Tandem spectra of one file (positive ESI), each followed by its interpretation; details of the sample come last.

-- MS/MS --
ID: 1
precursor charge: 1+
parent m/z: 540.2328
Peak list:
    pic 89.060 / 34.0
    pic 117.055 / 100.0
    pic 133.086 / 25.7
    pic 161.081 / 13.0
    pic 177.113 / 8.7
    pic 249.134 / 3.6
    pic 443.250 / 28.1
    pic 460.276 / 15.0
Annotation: Tentative formulas, best first: C19H42NO14S+ (98% of fragment height). Neutral losses: SO3 to 460.276. Low-mass fragments fit 161.081 C7H13O4+, 117.055 C5H9O3+, 89.060 C4H9O2+. RT = 4.1 min

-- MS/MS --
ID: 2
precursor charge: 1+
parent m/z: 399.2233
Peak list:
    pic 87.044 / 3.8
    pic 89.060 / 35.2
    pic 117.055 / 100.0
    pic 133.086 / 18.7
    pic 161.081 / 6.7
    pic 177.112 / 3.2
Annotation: [M+H]+ of C17H34O10; best candidate, uncertain: COC(=O)COCCOCCOCCOCCOCCOCCOCCO. Likely class: Carboxylic acids and derivatives. (p = 0.60). RT = 4.3 min.
Assigned peaks: 89.060 = C4H9O2+ | 117.055 = C5H9O3+ | 161.081 = C7H13O4+
Candidates for C17H34O10 [M+H]+, with the chance of each: COC(=O)COCCOCCOCCOCCOCCOCCOCCO (0.60) | O=C(O)CCOCCOCCOCCOCCOCCOCCOCCO (0.05) | not listed (0.35)

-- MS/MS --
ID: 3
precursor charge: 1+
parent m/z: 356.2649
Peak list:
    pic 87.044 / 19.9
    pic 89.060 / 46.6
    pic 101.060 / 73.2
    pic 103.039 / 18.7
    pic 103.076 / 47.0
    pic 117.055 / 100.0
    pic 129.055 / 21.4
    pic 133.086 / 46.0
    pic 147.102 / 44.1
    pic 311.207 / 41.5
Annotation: C16H38NO7+; most likely C16H34O7 as [M+NH4]+. No structure assigned. This scan alone may not settle the call. (p = 0.76). RT = 4.2 min.
Assigned peaks: 87.044 = C4H7O2+ | 89.060 = C4H9O2+ | 101.060 = C5H9O2+ | 103.039 = C4H7O3+ | 103.076 = C5H11O2+ | 117.055 = C5H9O3+ | 129.055 = C6H9O3+ | 147.102 = C7H15O3+ | 311.207 = C14H31O7+ loss of C2H7N

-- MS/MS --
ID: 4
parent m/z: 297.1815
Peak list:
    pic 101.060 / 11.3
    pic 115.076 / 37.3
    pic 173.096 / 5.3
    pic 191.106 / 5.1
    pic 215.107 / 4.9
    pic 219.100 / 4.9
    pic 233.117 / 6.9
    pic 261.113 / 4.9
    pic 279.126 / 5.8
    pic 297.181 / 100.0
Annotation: Tentative composition C15H25N2O4+. (p = 0.56). RT = 4.2 min.
Assigned peaks: 101.060 = C5H9O2+ loss of C10H16N2O2 | 115.076 = C6H11O2+ loss of C9H14N2O2 | 173.096 = C12H13O+ loss of C3H12N2O3 | 191.106 = C12H15O2+ loss of C3H10N2O2 | 215.107 = C14H15O2+ loss of CH10N2O2 | 233.117 = C14H17O3+ loss of CH8N2O | 297.181 = precursor

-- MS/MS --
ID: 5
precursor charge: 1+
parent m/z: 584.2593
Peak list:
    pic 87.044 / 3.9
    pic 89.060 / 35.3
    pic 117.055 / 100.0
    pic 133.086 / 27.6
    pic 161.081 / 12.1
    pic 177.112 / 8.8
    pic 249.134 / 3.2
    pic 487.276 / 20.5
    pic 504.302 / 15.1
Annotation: C21H46NO15S+; most likely C21H42O15S as [M+NH4]+. No structure assigned. (p = 0.79). RT = 4.3 min.
Assigned peaks: 89.060 = C4H9O2+ | 117.055 = C5H9O3+ | 161.081 = C7H13O4+ | 177.112 = C8H17O4+ | 487.276 = C21H43O12+ loss of H3NO3S | 504.302 = C21H46NO12+ loss of SO3
Candidates for C21H42O15S [M+NH4]+, with the chance of each: COC(=O)COCCOCCOCCOCCOCCOCCOCCOCCOCCOS(=O)(=O)O (in silico) (0.16) | not listed (0.84)

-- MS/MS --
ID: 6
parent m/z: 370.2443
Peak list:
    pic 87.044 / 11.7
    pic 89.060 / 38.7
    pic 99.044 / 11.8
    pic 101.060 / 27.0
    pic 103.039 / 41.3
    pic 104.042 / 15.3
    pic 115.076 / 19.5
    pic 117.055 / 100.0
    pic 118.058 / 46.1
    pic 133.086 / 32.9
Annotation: Tentative composition C16H36NO8+. (p = 0.56). RT = 4.2 min.
Assigned peaks: 87.044 = C4H7O2+ | 89.060 = C4H9O2+ | 99.044 = C5H7O2+ | 101.060 = C5H9O2+ | 103.039 = C4H7O3+ | 115.076 = C6H11O2+ | 117.055 = C5H9O3+

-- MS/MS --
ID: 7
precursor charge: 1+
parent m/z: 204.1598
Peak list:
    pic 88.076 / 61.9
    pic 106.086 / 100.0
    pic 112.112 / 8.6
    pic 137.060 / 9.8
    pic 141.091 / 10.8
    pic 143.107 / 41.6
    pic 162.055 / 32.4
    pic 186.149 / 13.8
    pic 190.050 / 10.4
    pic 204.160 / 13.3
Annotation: [M+H]+ of C10H21NO3; best candidate, uncertain: N,N-bis(2-hydroxyethyl)hexanamide, CCCCCC(=O)N(CCO)CCO. Likely class: Fatty Acyls. (p = 0.50). RT = 4.3 min.
Assigned peaks: 88.076 = C4H10NO+ loss of C6H12O2 | 106.086 = C4H12NO2+ loss of C6H10O | 112.112 = C7H14N+ loss of C3H8O3 | 141.091 = C8H13O2+ loss of C2H9NO | 143.107 = C8H15O2+ loss of C2H7NO | 186.149 = C10H20NO2+ loss of H2O | 204.160 = precursor
Candidates for C10H21NO3 [M+H]+, with the chance of each: N,N-bis(2-hydroxyethyl)hexanamide, CCCCCC(=O)N(CCO)CCO (0.50) | not listed (0.50)

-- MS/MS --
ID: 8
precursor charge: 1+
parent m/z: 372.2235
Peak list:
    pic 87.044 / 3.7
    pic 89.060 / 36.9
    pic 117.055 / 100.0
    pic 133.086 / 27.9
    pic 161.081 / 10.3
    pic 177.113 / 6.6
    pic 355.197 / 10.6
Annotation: [M+NH4]+ of C15H30O9, probably COC(=O)COCCOCCOCCOCCOCCOCCO. Likely class: Carboxylic acids and derivatives. (p = 0.73). RT = 4.1 min.
Assigned peaks: 89.060 = C4H9O2+ (*CCOCCO) | 117.055 = C5H9O3+ | 161.081 = C7H13O4+ | 177.113 = C8H17O4+ (*CCOCCOCCOCCO) | 355.197 = C15H31O9+ loss of NH3
Candidates for C15H30O9 [M+NH4]+, with the chance of each: COC(=O)COCCOCCOCCOCCOCCOCCO (0.73) | O=C(O)CCOCCOCCOCCOCCOCCOCCO (0.05) | not listed (0.22)

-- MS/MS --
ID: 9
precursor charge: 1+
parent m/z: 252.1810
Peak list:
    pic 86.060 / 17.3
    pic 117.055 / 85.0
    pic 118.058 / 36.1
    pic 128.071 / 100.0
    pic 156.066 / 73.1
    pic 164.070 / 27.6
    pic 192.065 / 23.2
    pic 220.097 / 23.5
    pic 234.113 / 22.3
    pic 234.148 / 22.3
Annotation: Tentative composition C11H26NO5+. This ion alone may not settle the call. RT = 4.3 min

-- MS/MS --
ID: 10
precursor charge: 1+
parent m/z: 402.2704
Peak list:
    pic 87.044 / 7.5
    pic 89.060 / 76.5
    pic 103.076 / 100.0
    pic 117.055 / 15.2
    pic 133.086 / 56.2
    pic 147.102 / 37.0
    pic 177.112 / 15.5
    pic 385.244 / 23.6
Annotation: [M+NH4]+ of C17H36O9, probably COCCOCCOCCOCCOCCOCCOCCOCCO. Likely class: Organooxygen compounds. (p = 0.77). RT = 4.2 min.
Assigned peaks: 87.044 = C4H7O2+ | 89.060 = C4H9O2+ | 103.076 = C5H11O2+ (*CCOCCOC) | 117.055 = C5H9O3+ | 147.102 = C7H15O3+ (*CCOCCOCCOC) | 177.112 = C8H17O4+ | 385.244 = C17H37O9+ loss of NH3
Candidates for C17H36O9 [M+NH4]+, with the chance of each: COCCOCCOCCOCCOCCOCCOCCOCCO (0.77) | not listed (0.23)

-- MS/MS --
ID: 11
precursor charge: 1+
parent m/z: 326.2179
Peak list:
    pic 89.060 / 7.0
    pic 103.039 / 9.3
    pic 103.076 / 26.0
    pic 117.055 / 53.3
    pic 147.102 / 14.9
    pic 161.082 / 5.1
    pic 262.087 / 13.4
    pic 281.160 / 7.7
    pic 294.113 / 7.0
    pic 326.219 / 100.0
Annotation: C14H32NO7+; most likely C14H28O7 as [M+NH4]+. No structure assigned. (p = 0.82). RT = 4.2 min.
Assigned peaks: 89.060 = C4H9O2+ | 103.039 = C4H7O3+ | 103.076 = C5H11O2+ | 117.055 = C5H9O3+ | 147.102 = C7H15O3+ loss of C7H17NO4 | 161.082 = C7H13O4+ loss of C7H19NO3 | 281.160 = C12H25O7+ loss of C2H7N | 326.219 = precursor

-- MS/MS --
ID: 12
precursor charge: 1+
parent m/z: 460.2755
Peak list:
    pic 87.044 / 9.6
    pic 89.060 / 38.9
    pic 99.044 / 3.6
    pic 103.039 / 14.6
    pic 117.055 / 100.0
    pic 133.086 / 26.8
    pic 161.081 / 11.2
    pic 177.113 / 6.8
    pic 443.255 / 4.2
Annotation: [M+NH4]+ of C19H38O11; best candidate, uncertain: COC(=O)COCCOCCOCCOCCOCCOCCOCCOCCO. Likely class: Carboxylic acids and derivatives. (p = 0.56). RT = 4.1 min.
Assigned peaks: 87.044 = C4H7O2+ | 89.060 = C4H9O2+ | 103.039 = C4H7O3+ | 117.055 = C5H9O3+ | 161.081 = C7H13O4+ | 177.113 = C8H17O4+
Candidates for C19H38O11 [M+NH4]+, with the chance of each: COC(=O)COCCOCCOCCOCCOCCOCCOCCOCCO (0.56) | O=C(O)CCOCCOCCOCCOCCOCCOCCOCCOCCO (0.15) | not listed (0.29)

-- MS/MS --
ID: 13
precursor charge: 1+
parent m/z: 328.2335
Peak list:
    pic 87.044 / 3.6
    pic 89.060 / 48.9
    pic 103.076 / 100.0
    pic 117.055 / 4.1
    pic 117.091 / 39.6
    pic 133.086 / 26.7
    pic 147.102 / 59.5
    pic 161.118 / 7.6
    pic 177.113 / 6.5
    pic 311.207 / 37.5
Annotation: [M+NH4]+ of C14H30O7; a weak lead is COCCOCCOCCOCCOCCOCCOC or something close to it. Likely class: Organooxygen compounds. (p = 0.51). RT = 4.2 min.
Assigned peaks: 89.060 = C4H9O2+ | 103.076 = C5H11O2+ | 117.055 = C5H9O3+ | 117.091 = C6H13O2+ | 147.102 = C7H15O3+ loss of C7H19NO4 | 161.118 = C8H17O3+ loss of C6H17NO4 | 177.113 = C8H17O4+ loss of C6H17NO3 | 311.207 = C14H31O7+ loss of NH3
Candidates for C14H30O7 [M+NH4]+, with the chance of each: COCCOCCOCCOCCOCCOCCOC (0.32) | COCCOCCOCCOCCCOCCOCCO (0.06) | OCCOCCOCCCOCCCOCCOCCO (0.05) | not listed (0.57)

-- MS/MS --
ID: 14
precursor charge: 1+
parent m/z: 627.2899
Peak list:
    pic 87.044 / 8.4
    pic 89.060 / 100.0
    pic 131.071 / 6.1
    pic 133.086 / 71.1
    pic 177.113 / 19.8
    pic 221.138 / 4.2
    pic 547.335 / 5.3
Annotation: [M+H]+ of C24H50O16S; best candidate, uncertain: O=S(=O)(O)OCCOCCOCCOCCOCCOCCOCCOCCOCCOCCOCCOCCO. Likely class: Organic sulfuric acids and derivatives. (p = 0.64). RT = 4.1 min.
Assigned peaks: 87.044 = C4H7O2+ | 89.060 = C4H9O2+ | 131.071 = C6H11O3+ | 177.113 = C8H17O4+ | 221.138 = C10H21O5+ | 547.335 = C24H51O13+ loss of SO3
Candidates for C24H50O16S [M+H]+, with the chance of each: O=S(=O)(O)OCCOCCOCCOCCOCCOCCOCCOCCOCCOCCOCCOCCO (0.64) | not listed (0.36)

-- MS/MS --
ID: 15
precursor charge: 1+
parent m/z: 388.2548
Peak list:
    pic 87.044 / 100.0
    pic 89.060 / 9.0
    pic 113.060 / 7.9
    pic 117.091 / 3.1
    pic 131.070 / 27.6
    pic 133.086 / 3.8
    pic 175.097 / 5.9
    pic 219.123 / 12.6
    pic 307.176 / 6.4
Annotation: [M+NH4]+ of C16H34O9; best candidate, uncertain: Octaethylene glycol, OCCOCCOCCOCCOCCOCCOCCOCCO. Likely class: Organooxygen compounds. (p = 0.66). RT = 4.3 min.
Assigned peaks: 87.044 = C4H7O2+ | 89.060 = C4H9O2+ | 113.060 = C6H9O2+ | 131.070 = C6H11O3+ | 175.097 = C8H15O4+ | 307.176 = C14H27O7+ loss of C2H11NO2
Candidates for C16H34O9 [M+NH4]+, with the chance of each: Octaethylene glycol, OCCOCCOCCOCCOCCOCCOCCOCCO (0.66) | not listed (0.34)

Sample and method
Source given for the study: environmental samples
Acquired on: Q Exactive
This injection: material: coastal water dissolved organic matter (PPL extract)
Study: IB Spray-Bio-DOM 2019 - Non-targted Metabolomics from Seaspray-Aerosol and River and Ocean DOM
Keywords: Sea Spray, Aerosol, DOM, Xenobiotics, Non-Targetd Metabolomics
